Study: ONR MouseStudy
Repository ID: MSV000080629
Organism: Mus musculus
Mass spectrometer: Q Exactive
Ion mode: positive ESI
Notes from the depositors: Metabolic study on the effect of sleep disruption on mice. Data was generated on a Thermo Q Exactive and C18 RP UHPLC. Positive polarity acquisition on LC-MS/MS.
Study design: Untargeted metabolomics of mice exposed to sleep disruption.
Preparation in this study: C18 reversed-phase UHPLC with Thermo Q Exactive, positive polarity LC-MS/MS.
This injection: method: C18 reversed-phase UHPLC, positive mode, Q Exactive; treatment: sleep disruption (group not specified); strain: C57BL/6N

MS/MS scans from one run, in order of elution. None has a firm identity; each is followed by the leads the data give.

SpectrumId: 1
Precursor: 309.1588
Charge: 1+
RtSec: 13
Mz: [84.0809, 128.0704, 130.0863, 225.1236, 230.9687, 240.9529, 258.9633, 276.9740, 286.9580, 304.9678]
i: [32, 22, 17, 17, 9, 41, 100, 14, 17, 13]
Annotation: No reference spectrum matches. No confident formula. Fragments with one fitting formula: 84.0809 C5H10N+. Possible markers: 84.0809 (lysine or pipecolate immonium).

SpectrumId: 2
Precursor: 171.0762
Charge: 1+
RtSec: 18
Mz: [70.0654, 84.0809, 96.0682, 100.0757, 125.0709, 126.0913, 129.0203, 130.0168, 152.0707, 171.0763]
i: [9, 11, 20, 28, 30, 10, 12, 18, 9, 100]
assignment: ["C4H8N+", "C5H10N+ (loss of C2HNO3)", null, "C5H10NO+ (loss of C2HNO2)", "C6H9N2O+ (loss of CH2O2)", null, null, null, null, "C7H11N2O3+ precursor"]
Annotation: Ion formula probably C7H11N2O3+. Another ion of the same compound would help confirm this. Confidence 0.69.

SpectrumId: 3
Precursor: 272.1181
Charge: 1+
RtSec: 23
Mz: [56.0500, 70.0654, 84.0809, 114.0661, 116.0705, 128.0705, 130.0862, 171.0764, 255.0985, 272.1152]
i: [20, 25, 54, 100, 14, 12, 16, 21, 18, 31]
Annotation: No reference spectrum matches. No confident formula. Fragments with one fitting formula: 70.0654 C4H8N+, 56.0500 C3H6N+. Possible markers: 70.0654 (proline immonium).

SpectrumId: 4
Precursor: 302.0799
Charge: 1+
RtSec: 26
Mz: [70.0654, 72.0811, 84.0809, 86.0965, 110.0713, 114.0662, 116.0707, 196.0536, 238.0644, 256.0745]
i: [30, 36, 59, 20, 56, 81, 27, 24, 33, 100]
assignment: ["C4H8N+", "C4H10N+", "C5H10N+", "C5H12N+", "C5H8N3+", "C4H8N3O+", "C5H10NO2+", "C8H10N3OS+", "C10H12N3O2S+ (loss of CH2O2 + H2O)", "C10H14N3O3S+ (loss of CH2O2)"]
Annotation: Ion formula probably C11H16N3O5S+. Confidence 0.68.

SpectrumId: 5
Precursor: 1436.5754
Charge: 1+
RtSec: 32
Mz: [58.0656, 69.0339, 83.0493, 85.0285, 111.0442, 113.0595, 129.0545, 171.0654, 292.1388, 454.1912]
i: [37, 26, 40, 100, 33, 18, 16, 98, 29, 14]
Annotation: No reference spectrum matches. No confident formula. Fragments with one fitting formula: 85.0285 C4H5O2+, 69.0339 C4H5O+, 58.0656 C3H8N+.

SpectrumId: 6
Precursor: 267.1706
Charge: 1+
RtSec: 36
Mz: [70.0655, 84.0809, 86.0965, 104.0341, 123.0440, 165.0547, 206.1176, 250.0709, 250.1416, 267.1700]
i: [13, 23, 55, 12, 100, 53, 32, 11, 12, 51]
assignment: ["C4H8N+", "C5H10N+", "C5H12N+", "C3H6NO3+", "C7H7O2+", "C9H9O3+", "C12H16NO2+ (loss of C2H7NO)", null, null, "C14H23N2O3+ precursor"]
Annotation: C14H23N2O3+; most likely C14H22N2O3 as [M+H]+. No structure assigned. Confidence 0.72.
Ranked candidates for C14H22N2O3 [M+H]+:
  N-(5-aminopentyl)-3-(3,4-dihydroxyphenyl)propanamide, NCCCCCNC(=O)CCc1ccc(O)c(O)c1 0.26
  NCCCCCNC(Cc1ccc(O)cc1)C(=O)O (in silico) 0.05
  something else 0.69

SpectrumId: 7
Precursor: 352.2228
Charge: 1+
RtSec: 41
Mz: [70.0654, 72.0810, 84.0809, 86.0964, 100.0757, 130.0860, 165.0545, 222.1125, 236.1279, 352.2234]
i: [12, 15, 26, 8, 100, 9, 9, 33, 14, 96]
assignment: ["C4H8N+", "C4H10N+", "C5H10N+", "C5H12N+", "C5H10NO+", "C6H12NO2+", "C9H9O3+", "C12H16NO3+", "C13H18NO3+", "C18H30N3O4+ precursor"]
Annotation: C18H30N3O4+; most likely C18H29N3O4 as [M+H]+. No structure assigned. This scan alone may not settle the call. Confidence 0.88.
Ranked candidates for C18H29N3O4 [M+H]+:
  CC(=O)NCCCCNCCCNC(=O)CCc1ccc(O)c(O)c1 (in silico) 0.12
  CC(=O)NCCCNCCCCNC(=O)CCc1ccc(O)c(O)c1 (in silico) 0.05
  something else 0.83

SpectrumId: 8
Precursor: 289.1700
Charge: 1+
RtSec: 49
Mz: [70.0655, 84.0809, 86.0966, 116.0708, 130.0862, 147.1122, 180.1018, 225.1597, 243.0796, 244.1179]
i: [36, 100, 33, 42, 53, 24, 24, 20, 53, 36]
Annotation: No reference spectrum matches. No confident formula. Fragments with one fitting formula: 147.1122 C6H15N2O2+, 116.0708 C5H10NO2+, 86.0966 C5H12N+, 84.0809 C5H10N+, 70.0655 C4H8N+. Possible markers: 86.0966 (leucine or isoleucine immonium), 84.0809 (lysine or pipecolate immonium), 70.0655 (proline immonium).

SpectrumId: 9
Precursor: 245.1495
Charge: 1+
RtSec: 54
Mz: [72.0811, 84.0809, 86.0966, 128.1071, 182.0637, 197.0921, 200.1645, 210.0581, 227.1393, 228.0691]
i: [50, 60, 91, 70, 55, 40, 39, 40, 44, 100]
assignment: ["C4H10N+", "C5H10N+", "C5H12N+", "C7H14NO+", null, "C9H13N2O3+ (loss of C2H8O)", null, null, "C11H19N2O3+ (loss of H2O)", null]
Annotation: C11H21N2O4+; most likely C11H20N2O4 as [M+H]+. No structure assigned. Class: Carboxylic acids and derivatives. This scan alone may not settle the call. Confidence 0.93.
Ranked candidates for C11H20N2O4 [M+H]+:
  2-acetamido-6-(propanoylamino)hexanoic acid, CCC(=O)NCCCCC(NC(C)=O)C(=O)O (in silico) 0.13
  CCC(=O)NC(CCCCNC(C)=O)C(=O)O (in silico) 0.03
  something else 0.84

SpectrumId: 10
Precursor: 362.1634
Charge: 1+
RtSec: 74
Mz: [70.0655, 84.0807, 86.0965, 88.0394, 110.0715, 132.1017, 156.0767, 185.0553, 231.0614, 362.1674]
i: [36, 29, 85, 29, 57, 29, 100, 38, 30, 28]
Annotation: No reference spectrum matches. No confident formula. Fragments with one fitting formula: 88.0394 C3H6NO2+, 86.0965 C5H12N+, 84.0807 C5H10N+, 70.0655 C4H8N+. Possible markers: 86.0965 (leucine or isoleucine immonium), 84.0807 (lysine or pipecolate immonium), 70.0655 (proline immonium).

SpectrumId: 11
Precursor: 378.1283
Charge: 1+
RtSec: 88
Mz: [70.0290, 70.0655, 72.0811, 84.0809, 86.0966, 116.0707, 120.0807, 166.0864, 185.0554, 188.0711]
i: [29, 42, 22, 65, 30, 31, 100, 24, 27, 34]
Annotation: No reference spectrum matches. Ranked ion formulas (unconfirmed): C17H20N3O7+ (score 0.54, explains 96%). If right, neutral C17H19N3O7, [M+H]+. Under C17H20N3O7+: main product ions: 188.0711 C11H10NO2+, 185.0554 C7H9N2O4+, 166.0864 C9H12NO2+, 120.0807 C8H10N+, 116.0707 C5H10NO2+, 86.0966 C5H12N+, 84.0809 C5H10N+, 72.0811 C4H10N+, 70.0655 C4H8N+, 70.0290 C3H4NO+.

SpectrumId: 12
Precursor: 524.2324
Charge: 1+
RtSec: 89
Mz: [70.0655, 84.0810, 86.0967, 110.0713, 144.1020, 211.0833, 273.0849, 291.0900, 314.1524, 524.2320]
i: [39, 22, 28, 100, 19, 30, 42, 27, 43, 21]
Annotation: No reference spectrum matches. No confident formula. Fragments with one fitting formula: 86.0967 C5H12N+, 84.0810 C5H10N+, 70.0655 C4H8N+. Possible markers: 86.0967 (leucine or isoleucine immonium), 84.0810 (lysine or pipecolate immonium), 70.0655 (proline immonium).

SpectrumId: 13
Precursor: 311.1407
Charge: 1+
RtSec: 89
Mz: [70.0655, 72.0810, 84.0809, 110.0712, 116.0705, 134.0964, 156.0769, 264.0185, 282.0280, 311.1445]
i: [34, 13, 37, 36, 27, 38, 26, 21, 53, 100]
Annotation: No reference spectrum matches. No confident formula. Fragments with one fitting formula: 134.0964 C9H12N+, 116.0705 C5H10NO2+, 84.0809 C5H10N+, 72.0810 C4H10N+, 70.0655 C4H8N+. Possible markers: 84.0809 (lysine or pipecolate immonium), 70.0655 (proline immonium).

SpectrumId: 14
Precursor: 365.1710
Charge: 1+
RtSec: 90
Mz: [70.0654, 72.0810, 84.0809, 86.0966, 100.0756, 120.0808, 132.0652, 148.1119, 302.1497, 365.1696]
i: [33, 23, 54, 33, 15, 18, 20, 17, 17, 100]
assignment: ["C4H8N+", "C4H10N+", "C5H10N+", "C5H12N+", "C5H10NO+", "C8H10N+", "C5H10NO3+", "C10H14N+", null, "C18H25N2O6+ precursor"]
Annotation: Ion formula probably C18H25N2O6+. Confidence 0.77.

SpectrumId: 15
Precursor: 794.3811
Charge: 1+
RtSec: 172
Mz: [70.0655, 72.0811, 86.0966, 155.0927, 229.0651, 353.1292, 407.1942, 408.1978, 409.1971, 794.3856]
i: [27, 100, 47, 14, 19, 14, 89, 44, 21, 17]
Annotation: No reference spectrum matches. No confident formula. Fragments with one fitting formula: 86.0966 C5H12N+, 72.0811 C4H10N+, 70.0655 C4H8N+. Possible markers: 86.0966 (leucine or isoleucine immonium), 70.0655 (proline immonium).
